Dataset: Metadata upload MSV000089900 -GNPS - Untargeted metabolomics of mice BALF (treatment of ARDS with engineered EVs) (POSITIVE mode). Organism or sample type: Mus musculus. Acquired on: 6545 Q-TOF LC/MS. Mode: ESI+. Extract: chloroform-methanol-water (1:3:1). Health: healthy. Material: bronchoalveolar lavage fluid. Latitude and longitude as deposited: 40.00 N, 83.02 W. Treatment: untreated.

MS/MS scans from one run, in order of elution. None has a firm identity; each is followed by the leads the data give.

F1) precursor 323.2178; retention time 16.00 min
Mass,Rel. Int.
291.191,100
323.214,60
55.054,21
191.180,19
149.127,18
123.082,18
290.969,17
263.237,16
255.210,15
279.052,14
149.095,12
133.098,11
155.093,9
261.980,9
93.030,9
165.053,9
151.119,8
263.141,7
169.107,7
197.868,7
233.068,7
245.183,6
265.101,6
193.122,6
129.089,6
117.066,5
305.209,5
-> Mass differences fit CH4O to 291.191.

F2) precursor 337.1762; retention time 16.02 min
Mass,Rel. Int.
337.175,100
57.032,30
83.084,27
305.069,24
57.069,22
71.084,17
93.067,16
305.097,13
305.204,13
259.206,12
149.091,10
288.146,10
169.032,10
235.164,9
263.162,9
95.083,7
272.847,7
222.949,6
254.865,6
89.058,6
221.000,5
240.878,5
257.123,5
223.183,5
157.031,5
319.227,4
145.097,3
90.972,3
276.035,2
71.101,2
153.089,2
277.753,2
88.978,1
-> The ion is C20H26NaO3+. This ion alone may not settle the call.

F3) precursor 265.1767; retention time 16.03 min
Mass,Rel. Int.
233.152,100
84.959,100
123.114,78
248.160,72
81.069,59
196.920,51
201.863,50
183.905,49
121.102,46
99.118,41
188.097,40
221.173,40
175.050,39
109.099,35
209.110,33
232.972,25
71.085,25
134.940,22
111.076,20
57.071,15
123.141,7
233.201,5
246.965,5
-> No confident match or formula.

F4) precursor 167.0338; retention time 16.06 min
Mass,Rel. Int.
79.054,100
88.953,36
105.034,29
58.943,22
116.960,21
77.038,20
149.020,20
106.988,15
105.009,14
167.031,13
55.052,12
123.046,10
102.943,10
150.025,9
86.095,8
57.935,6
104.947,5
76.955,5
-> Likely formula C8H6O4 ([M+H]+, ion C8H7O4+).

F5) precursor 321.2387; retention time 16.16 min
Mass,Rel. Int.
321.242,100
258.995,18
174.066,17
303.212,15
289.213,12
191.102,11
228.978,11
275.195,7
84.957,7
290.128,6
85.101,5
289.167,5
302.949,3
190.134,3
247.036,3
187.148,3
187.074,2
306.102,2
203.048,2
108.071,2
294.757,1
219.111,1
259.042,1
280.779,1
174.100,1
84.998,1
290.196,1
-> Mass differences fit CH4O to 289.213, C2H6O to 275.195.

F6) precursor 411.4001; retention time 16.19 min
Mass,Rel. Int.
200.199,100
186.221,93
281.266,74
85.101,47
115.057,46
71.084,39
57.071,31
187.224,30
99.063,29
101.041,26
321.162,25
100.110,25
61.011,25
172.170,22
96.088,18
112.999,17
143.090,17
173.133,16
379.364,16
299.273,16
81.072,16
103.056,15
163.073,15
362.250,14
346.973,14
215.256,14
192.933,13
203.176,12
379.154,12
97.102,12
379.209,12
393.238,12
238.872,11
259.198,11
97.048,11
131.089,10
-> Unassigned.

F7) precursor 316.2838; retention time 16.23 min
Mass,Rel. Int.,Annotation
134.118,100,C6H16NO2+ (C12H22O lost)
116.107,89,C6H14NO+
298.272,83,C18H36NO2+ (H2O lost)
98.096,77,C6H12N+
241.215,24,C15H29O2+ (C3H9NO lost)
57.069,21,C4H9+
154.092,14,
316.280,13,C18H38NO3+ (precursor)
71.084,13,
163.147,12,C12H19+ (C6H19NO3 lost)
169.103,12,
179.054,10,
123.116,9,C9H15+ (C9H23NO3 lost)
183.176,9,
243.178,7,
85.103,7,
299.231,6,
299.273,6,
251.986,6,
200.112,5,
109.101,5,C8H13+
95.081,4,
-> [M+H]+ of C18H37NO3; probably N,N-bis(2-hydroxypropyl)dodecanamide, CCCCCCCCCCCC(=O)N(CC(C)O)CC(C)O or a near isomer. Likely class: Fatty Acyls. (p = 0.74).
Ranked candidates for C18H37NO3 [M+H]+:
  N,N-bis(2-hydroxypropyl)dodecanamide, CCCCCCCCCCCC(=O)N(CC(C)O)CC(C)O, p=0.74
  something else, p=0.26

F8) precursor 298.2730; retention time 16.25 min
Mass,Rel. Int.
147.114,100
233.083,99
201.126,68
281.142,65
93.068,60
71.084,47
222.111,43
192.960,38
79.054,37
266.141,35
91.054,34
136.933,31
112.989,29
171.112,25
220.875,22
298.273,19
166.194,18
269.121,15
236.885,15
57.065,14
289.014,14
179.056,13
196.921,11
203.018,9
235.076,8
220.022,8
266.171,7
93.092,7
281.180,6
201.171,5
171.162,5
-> Tentative composition C18H36NO2+. Much of the strong signal is not assigned to this ion.
